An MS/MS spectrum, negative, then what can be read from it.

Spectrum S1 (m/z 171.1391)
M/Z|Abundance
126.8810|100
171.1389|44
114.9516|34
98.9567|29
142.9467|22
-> The ion is C10H19O2-. Some main peaks are unassigned, so the spectrum may be mixed.
